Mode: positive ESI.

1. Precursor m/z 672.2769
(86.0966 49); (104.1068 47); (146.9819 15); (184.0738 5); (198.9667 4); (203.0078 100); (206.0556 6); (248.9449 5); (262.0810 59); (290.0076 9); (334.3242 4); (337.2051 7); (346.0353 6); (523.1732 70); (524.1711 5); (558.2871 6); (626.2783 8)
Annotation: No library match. No formula scored well. Low-mass fragments fit 104.1068 C5H14NO+, 86.0966 C5H12N+. Retention time: 6.0 min.

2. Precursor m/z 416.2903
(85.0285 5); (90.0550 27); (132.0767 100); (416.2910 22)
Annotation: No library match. Tentative formulas, best first: C24H38N3O3+, score 0.87. If right, neutral C24H37N3O3, [M+H]+. If C24H38N3O3+: fragment formulas: 132.0767 C4H10N3O2+, 90.0550 C3H8NO2+, 85.0285 C4H5O2+. Retention time: 6.0 min.

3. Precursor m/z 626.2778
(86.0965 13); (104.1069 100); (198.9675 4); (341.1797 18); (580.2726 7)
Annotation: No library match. No formula scored well. Low-mass fragments fit 104.1069 C5H14NO+, 86.0965 C5H12N+. Retention time: 5.8 min.

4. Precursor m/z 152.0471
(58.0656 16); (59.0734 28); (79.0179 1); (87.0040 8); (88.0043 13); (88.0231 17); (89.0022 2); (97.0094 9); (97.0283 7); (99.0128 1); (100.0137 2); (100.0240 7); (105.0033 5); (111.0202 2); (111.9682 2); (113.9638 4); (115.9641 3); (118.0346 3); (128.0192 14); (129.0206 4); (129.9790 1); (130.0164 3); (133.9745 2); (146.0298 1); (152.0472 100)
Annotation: Composition C6H11KNO+; not identified further. Another ion of the same compound would help confirm this. Retention time: 5.9 min.

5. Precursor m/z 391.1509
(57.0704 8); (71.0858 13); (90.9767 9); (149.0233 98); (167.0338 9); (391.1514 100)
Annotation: Best ion formula, uncertain: C22H24NaO5+. Another ion of the same compound would help confirm this. Retention time: 6.2 min.
Fragment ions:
391.1514 precursor
167.0338 C8H7O4+
149.0233 C8H5O3+
71.0858 C5H11+
57.0704 C4H9+

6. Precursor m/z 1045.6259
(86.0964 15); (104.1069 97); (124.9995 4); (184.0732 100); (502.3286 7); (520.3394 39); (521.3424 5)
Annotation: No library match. No formula scored well. Low-mass fragments fit 104.1069 C5H14NO+, 86.0964 C5H12N+. Retention time: 6.0 min.

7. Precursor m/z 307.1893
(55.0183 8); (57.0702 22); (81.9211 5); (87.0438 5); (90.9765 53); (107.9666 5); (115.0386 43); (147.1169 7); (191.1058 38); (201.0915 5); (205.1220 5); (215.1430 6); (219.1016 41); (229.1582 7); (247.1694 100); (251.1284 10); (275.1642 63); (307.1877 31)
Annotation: Best ion formula, uncertain: C18H27O4+. This scan alone may not settle the call. Retention time: 5.8 min.
Fragment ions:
307.1877 precursor
275.1642 C17H23O3+ loss of CH4O
251.1284 C14H19O4+ loss of C4H8
247.1694 C16H23O2+ loss of C2H4O2
229.1582 C16H21O+ loss of C2H6O3
219.1016 C13H15O3+ loss of C5H12O
215.1430 C15H19O+ loss of C3H8O3
205.1220 C13H17O2+
191.1058 C12H15O2+
147.1169 C11H15+
115.0386 C5H7O3+
87.0438 C4H7O2+
57.0702 C4H9+
55.0183 C3H3O+

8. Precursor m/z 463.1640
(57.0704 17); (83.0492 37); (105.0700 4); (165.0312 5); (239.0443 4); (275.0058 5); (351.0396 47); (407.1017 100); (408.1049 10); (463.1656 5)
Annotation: Likely formula C20H32O8P2 ([M+H]+, ion C20H33O8P2+). Retention time: 5.9 min.
Fragment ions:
463.1656 precursor
407.1017 C16H25O8P2+ loss of C4H8
351.0396 C12H17O8P2+
239.0443 C4H17O7P2+
165.0312 C5H10O4P+
105.0700 C8H9+
83.0492 C5H7O+
57.0704 C4H9+
Structure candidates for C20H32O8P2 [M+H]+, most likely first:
COP1(=O)OCC2(CO1)COP(=O)(Oc1ccc(C(C)(C)C)cc1C(C)(C)C)OC2 (in silico): 0.16
not listed: 0.84

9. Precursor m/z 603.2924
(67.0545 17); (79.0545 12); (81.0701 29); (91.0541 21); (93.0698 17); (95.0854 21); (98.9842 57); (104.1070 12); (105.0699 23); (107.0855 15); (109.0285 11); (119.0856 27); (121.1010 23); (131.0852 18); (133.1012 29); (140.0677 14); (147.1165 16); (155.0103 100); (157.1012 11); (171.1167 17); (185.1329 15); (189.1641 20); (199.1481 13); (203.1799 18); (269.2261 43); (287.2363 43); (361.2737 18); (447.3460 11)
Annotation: Best ion formula, uncertain: C29H48O11P+. Retention time: 5.9 min.
Fragment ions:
447.3460 C28H47O4+
361.2737 C23H37O3+
287.2363 C20H31O+
269.2261 C20H29+
203.1799 C15H23+
199.1481 C15H19+
189.1641 C14H21+
185.1329 C14H17+
171.1167 C13H15+
157.1012 C12H13+
155.0103 C3H8O5P+
147.1165 C11H15+
133.1012 C10H13+
131.0852 C10H11+
121.1010 C9H13+
119.0856 C9H11+
109.0285 C6H5O2+
107.0855 C8H11+
105.0699 C8H9+
98.9842 H4O4P+
95.0854 C7H11+
93.0698 C7H9+
91.0541 C7H7+
81.0701 C6H9+
79.0545 C6H7+
67.0545 C5H7+

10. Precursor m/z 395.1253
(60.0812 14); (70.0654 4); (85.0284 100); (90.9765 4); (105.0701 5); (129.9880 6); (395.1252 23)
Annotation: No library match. No formula scored well. Low-mass fragments fit 85.0284 C4H5O2+, 60.0812 C3H10N+. Retention time: 5.8 min.

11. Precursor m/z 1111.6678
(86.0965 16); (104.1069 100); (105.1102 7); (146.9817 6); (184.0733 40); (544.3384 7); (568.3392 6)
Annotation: A weak lead: LPC 21:5, C29H50NO7P, [2M+H]+. Another ion of the same compound would help confirm this. Retention time: 6.1 min.
Fragment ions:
184.0733 C5H15NO4P+
104.1069 C5H14NO+
86.0965 C5H12N+

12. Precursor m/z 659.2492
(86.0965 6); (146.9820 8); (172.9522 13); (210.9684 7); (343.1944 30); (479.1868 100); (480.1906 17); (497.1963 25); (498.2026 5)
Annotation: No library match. No formula scored well. Precursor loses C6H10O5 to 497.1963, C6H12O6 to 479.1868. Low-mass fragments fit 86.0965 C5H12N+. Retention time: 5.9 min.

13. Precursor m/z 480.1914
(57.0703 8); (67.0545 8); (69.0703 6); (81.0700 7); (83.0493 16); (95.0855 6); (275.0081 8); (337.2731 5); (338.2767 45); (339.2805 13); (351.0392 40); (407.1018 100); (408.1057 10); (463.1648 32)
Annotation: Best ion formula, uncertain: C20H36NO8P2+. Retention time: 5.9 min.
Fragment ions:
463.1648 C20H33O8P2+ loss of NH3
407.1018 C16H25O8P2+ loss of C4H11N
351.0392 C12H17O8P2+
275.0081 C6H13O8P2+
95.0855 C7H11+
83.0493 C5H7O+
81.0700 C6H9+
69.0703 C5H9+
67.0545 C5H7+
57.0703 C4H9+
Structure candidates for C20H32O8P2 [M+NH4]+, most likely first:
COP1(=O)OCC2(CO1)COP(=O)(Oc1ccc(C(C)(C)C)cc1C(C)(C)C)OC2 (in silico): 0.17
not listed: 0.83

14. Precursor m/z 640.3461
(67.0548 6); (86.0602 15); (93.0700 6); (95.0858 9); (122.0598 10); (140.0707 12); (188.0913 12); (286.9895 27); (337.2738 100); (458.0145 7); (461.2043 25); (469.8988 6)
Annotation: Likely formula C29H54NO12P ([M+H]+, ion C29H55NO12P+). This scan alone may not settle the call. Retention time: 5.9 min.
Fragment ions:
337.2738 C21H37O3+
188.0913 C8H14NO4+
140.0707 C7H10NO2+
122.0598 C7H8NO+
95.0858 C7H11+
93.0700 C7H9+
86.0602 C4H8NO+
67.0548 C5H7+
Structure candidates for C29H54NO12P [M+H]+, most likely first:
CCCCCC=CCC=CCCCCCCCC(=O)OCC(O)COP(=O)(O)OCCNCC1(O)OCC(O)C(O)C1O: 0.32
CCCCCC=CCC=CCCCCCCCC(=O)OC(CO)COP(=O)(O)OCCNCC1(O)OCC(O)C(O)C1O: 0.22
Hexosyl LPE 18:2, CCCCCC=CCC=CCCCCCCCC(=O)OC(CO)COP(=O)(O)OCCNC1OC(CO)C(O)C(O)C1O: 0.05
not listed: 0.41

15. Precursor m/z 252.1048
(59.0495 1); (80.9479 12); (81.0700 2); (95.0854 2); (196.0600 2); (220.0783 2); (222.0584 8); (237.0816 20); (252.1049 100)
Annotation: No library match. No formula scored well. Precursor loses CH4O to 220.0783. Low-mass fragments fit 95.0854 C7H11+, 81.0700 C6H9+, 59.0495 C3H7O+. Retention time: 5.9 min.

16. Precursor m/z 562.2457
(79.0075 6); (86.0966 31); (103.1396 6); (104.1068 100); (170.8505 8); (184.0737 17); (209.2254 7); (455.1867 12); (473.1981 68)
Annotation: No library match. No formula scored well. Low-mass fragments fit 104.1068 C5H14NO+, 86.0966 C5H12N+. Retention time: 6.0 min.

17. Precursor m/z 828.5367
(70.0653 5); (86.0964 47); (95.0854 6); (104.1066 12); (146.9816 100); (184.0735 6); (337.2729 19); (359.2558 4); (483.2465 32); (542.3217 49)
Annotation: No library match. No formula scored well. Low-mass fragments fit 104.1066 C5H14NO+, 95.0854 C7H11+, 86.0964 C5H12N+. Retention time: 5.9 min.

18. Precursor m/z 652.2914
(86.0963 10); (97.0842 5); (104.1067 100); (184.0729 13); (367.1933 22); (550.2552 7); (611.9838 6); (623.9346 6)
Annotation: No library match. Tentative formulas, best first: C39H42NO8+, score 0.10. Low-mass fragments fit 104.1067 C5H14NO+, 86.0963 C5H12N+. Retention time: 6.1 min.

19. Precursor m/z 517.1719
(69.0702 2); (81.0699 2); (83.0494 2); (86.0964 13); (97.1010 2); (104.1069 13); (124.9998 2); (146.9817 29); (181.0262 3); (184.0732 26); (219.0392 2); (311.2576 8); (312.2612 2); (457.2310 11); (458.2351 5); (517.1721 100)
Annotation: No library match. No formula scored well. Low-mass fragments fit 104.1069 C5H14NO+, 97.1010 C7H13+, 86.0964 C5H12N+, 83.0494 C5H7O+, 81.0699 C6H9+, 69.0702 C5H9+. Retention time: 5.7 min.
